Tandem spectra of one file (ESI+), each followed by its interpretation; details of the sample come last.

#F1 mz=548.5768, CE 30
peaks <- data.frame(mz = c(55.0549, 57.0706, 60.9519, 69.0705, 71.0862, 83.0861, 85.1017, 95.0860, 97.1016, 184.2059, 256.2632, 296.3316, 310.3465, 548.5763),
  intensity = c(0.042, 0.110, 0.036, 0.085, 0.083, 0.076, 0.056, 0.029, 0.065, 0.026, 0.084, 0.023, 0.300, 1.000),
  ion = c("C4H7+", "C4H9+", NA, "C5H9+", "C5H11+", "C6H11+", "C6H13+", "C7H11+", "C7H13+", "C12H26N+", NA, "C20H42N+", NA, "precursor"))
Annotation: Composition C37H74NO+; not identified further. Confidence 0.94.

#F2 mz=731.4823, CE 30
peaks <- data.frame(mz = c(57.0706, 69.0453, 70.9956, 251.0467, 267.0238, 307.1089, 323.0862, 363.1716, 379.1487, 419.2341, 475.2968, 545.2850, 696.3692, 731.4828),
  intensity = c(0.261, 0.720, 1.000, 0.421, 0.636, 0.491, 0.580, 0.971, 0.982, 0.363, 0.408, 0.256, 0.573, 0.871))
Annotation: Small ions: 69.0453 C3H5N2+, 57.0706 C4H9+. No formula scored well. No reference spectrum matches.

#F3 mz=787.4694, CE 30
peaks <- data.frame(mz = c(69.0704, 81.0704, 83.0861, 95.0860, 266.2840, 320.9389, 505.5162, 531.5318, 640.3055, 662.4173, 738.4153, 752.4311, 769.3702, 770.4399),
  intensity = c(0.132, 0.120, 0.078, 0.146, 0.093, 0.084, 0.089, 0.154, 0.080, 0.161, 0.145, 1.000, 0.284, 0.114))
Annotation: Small ions: 95.0860 C7H11+, 83.0861 C6H11+, 81.0704 C6H9+, 69.0704 C5H9+. No formula scored well. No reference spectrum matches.

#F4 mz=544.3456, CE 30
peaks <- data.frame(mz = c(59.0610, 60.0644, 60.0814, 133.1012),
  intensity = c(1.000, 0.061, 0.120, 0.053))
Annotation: Small ions: 133.1012 C10H13+, 60.0814 C3H10N+, 59.0610 C2H7N2+. No formula scored well. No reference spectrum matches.

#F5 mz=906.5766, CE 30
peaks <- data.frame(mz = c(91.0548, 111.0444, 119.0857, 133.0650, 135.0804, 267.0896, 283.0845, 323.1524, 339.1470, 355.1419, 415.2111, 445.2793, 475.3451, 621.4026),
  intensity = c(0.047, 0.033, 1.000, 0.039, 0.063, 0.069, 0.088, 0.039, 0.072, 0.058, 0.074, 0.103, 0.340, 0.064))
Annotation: Small ions: 135.0804 C9H11O+, 119.0857 C9H11+. No formula scored well. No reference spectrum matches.

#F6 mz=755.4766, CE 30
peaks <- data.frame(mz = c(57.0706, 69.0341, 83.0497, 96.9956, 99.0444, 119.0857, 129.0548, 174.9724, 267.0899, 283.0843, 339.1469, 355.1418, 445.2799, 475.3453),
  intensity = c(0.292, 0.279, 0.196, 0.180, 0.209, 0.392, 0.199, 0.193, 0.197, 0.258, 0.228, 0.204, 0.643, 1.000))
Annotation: Small ions: 129.0548 C6H9O3+, 119.0857 C9H11+, 99.0444 C5H7O2+, 83.0497 C5H7O+, 69.0341 C4H5O+, 57.0706 C4H9+. No formula scored well. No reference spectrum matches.

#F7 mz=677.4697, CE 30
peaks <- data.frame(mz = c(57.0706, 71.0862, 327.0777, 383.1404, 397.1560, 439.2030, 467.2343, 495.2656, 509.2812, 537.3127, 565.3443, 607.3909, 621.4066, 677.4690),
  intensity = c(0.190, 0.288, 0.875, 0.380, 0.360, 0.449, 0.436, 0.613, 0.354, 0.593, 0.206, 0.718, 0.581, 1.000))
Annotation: Ion formula probably C43H66O4P+.

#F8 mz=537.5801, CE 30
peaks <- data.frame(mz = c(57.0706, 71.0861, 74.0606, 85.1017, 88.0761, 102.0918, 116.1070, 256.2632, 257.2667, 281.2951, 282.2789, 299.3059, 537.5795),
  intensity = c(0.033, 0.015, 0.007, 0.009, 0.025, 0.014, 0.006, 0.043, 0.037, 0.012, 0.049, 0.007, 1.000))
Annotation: Composition C36H74NO+; not identified further. The selected precursor is its M+1 isotope peak.

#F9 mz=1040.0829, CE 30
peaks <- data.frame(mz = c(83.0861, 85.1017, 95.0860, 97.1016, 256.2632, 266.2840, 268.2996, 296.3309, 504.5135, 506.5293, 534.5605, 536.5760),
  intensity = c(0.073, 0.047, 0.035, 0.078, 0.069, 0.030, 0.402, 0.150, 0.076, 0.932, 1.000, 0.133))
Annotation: Small ions: 97.1016 C7H13+, 83.0861 C6H11+. No formula scored well. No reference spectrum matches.

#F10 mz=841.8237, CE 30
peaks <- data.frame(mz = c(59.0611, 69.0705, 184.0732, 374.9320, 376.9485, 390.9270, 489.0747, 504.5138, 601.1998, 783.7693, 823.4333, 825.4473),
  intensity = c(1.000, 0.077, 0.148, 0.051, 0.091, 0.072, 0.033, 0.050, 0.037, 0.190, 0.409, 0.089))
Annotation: Small ions: 69.0705 C5H9+, 59.0611 C2H7N2+. No formula scored well. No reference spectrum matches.

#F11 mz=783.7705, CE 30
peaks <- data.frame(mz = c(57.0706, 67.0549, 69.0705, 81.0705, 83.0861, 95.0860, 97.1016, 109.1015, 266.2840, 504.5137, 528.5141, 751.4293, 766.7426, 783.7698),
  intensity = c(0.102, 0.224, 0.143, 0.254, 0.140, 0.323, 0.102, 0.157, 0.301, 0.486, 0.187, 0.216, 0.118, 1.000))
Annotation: Small ions: 109.1015 C8H13+, 97.1016 C7H13+, 95.0860 C7H11+, 83.0861 C6H11+, 81.0705 C6H9+, 69.0705 C5H9+, 67.0549 C5H7+, 57.0706 C4H9+. No formula scored well. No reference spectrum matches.

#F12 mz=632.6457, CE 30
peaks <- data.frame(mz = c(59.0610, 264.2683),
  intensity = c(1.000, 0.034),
  ion = c("C2H7N2+", NA))
Annotation: Ion formula probably C41H82N3O+. Confidence 0.81.

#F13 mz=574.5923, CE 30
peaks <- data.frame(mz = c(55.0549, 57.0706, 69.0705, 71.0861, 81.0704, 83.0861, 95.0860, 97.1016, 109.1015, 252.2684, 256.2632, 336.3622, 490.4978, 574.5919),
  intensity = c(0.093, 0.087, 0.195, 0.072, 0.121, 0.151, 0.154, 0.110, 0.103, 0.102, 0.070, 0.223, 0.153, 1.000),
  ion = c("C4H7+", "C4H9+", "C5H9+", "C5H11+", "C6H9+", "C6H11+", "C7H11+", "C7H13+", "C8H13+", NA, NA, NA, NA, "precursor"))
Annotation: Ion formula probably C39H76NO+. Confidence 0.70.

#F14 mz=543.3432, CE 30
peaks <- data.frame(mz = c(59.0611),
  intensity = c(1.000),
  ion = c("C2H7N2+"))
Annotation: Composition C31H47N2O6+; not identified further. Another ion of the same compound would help confirm this. Confidence 0.97.

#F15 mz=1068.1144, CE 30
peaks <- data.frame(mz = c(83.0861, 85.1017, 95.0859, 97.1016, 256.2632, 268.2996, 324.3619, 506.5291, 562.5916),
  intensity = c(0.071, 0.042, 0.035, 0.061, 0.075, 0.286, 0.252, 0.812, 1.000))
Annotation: Small ions: 97.1016 C7H13+, 83.0861 C6H11+. No formula scored well. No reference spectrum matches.

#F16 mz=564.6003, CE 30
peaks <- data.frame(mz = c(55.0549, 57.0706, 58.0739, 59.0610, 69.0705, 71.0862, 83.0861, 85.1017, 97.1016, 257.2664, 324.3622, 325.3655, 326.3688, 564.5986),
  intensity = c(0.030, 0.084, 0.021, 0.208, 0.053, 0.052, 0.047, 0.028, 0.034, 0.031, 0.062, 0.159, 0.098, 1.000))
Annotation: Ion formula probably C38H76NO+. The selected precursor is its M+2 isotope peak.

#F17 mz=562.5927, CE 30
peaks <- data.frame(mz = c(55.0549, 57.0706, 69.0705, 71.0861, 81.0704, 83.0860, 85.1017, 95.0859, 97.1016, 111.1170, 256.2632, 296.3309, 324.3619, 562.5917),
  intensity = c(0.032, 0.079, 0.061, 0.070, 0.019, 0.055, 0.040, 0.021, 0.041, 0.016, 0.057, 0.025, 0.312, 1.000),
  ion = c("C4H7+", "C4H9+", "C5H9+", "C5H11+", "C6H9+", "C6H11+", "C6H13+", "C7H11+", "C7H13+", "C8H15+", NA, NA, NA, "precursor"))
Annotation: Composition C38H76NO+; not identified further. Confidence 0.99.

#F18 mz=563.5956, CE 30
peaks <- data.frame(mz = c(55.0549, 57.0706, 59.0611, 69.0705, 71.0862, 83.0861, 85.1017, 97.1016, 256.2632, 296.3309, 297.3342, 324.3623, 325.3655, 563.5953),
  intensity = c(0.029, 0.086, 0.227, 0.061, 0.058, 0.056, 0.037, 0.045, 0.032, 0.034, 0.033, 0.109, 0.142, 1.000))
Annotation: Composition C38H76NO+; not identified further. The selected precursor is its M+1 isotope peak.

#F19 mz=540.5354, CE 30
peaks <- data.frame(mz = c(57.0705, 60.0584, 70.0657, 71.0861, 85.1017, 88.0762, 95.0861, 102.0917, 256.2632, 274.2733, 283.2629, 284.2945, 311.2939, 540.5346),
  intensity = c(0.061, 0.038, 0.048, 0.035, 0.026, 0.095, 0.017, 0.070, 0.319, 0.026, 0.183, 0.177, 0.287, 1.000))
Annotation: Composition C34H70NO3+; not identified further.

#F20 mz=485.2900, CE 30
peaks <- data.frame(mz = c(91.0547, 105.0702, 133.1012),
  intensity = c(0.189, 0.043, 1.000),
  ion = c("C7H7+ benzyl/tropylium", "C8H9+", "C10H13+"))
Annotation: Likely CCCc1ccc(C2OC(C(O)CO)C3OC(c4ccc(CCC)cc4)OC(CCC)C3O2)cc1 (C29H40O6, [M+H]+). Likely class: Benzene and substituted derivatives. Confidence 0.87.
Ranked candidates for C29H40O6 [M+H]+: 87% CCCc1ccc(C2OC(C(O)CO)C3OC(c4ccc(CCC)cc4)OC(CCC)C3O2)cc1; 13% not listed

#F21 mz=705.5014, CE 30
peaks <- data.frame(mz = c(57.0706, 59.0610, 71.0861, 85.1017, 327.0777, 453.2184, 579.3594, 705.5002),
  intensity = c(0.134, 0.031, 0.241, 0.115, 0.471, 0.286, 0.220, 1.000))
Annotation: Ion formula probably C45H70O4P+.

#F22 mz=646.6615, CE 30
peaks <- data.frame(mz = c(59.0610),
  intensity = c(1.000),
  ion = c("C2H7N2+"))
Annotation: Ion formula probably C42H84N3O+. Confidence 0.81.

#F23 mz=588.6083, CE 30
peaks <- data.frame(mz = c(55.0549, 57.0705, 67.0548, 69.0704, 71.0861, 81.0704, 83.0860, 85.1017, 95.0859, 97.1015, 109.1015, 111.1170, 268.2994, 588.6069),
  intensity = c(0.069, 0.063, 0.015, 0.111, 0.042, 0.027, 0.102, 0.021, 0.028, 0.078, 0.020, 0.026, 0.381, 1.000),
  ion = c("C4H7+", "C4H9+", NA, "C5H9+", "C5H11+", "C6H9+", "C6H11+", "C6H13+", "C7H11+", "C7H13+", "C8H13+", "C8H15+", NA, "precursor"))
Annotation: Composition C40H78NO+; not identified further. Confidence 0.97.

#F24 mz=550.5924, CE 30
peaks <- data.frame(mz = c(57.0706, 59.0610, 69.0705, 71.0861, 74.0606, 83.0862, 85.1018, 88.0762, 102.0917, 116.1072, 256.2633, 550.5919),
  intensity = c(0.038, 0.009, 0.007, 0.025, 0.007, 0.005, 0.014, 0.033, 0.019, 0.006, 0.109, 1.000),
  ion = c("C4H9+", NA, "C5H9+", "C5H11+", "C3H8NO+", "C6H11+", "C6H13+", "C4H10NO+", "C5H12NO+", "C6H14NO+", NA, "precursor"))
Annotation: Ion formula probably C37H76NO+. Confidence 0.85.

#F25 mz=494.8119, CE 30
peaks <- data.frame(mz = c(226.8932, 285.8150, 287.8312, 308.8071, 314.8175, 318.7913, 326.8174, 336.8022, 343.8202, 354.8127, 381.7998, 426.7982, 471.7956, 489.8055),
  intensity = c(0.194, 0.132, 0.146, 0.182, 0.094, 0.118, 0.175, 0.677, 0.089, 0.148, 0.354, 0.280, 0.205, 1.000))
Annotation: Reads as inorganic or metal-containing ion. Confidence 0.80.

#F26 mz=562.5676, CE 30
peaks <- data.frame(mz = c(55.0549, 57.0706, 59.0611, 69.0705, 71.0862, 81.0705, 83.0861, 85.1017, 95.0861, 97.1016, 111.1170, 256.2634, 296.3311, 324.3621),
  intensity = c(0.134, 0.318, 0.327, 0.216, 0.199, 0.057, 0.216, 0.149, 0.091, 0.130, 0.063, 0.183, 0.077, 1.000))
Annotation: Small ions: 111.1170 C8H15+, 97.1016 C7H13+, 95.0861 C7H11+, 85.1017 C6H13+, 83.0861 C6H11+, 81.0705 C6H9+, 71.0862 C5H11+, 69.0705 C5H9+, 59.0611 C2H7N2+, 57.0706 C4H9+, 55.0549 C4H7+. No formula scored well. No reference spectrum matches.

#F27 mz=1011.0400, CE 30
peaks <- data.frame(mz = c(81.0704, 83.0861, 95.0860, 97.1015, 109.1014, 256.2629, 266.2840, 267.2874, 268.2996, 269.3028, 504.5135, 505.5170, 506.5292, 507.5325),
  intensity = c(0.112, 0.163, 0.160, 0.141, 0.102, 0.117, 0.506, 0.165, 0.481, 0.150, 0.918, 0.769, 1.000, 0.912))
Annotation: Small ions: 109.1014 C8H13+, 97.1015 C7H13+, 95.0860 C7H11+, 83.0861 C6H11+, 81.0704 C6H9+. No formula scored well. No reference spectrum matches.

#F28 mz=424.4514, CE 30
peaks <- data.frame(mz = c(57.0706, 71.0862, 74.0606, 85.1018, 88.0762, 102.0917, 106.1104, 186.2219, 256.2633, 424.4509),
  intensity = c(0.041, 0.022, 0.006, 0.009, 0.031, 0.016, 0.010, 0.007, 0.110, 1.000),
  ion = c("C4H9+", "C5H11+", "C3H8NO+", "C6H13+", "C4H10NO+", "C5H12NO+", NA, "C12H28N+", NA, "precursor"))
Annotation: Composition C28H58NO+; not identified further. Likely class: Fatty Acyls. Confidence 1.00.

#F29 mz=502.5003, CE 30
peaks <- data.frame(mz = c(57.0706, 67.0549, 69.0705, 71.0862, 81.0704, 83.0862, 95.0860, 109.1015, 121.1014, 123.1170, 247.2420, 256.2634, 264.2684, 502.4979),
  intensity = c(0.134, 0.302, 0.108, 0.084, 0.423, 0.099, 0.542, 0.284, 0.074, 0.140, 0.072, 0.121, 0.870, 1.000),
  ion = c("C4H9+", "C5H7+", "C5H9+", "C5H11+", "C6H9+", "C6H11+", "C7H11+", "C8H13+", "C9H13+", "C9H15+", "C18H31+", NA, NA, "precursor"))
Annotation: Ion formula probably C34H64NO+. Confidence 0.56.
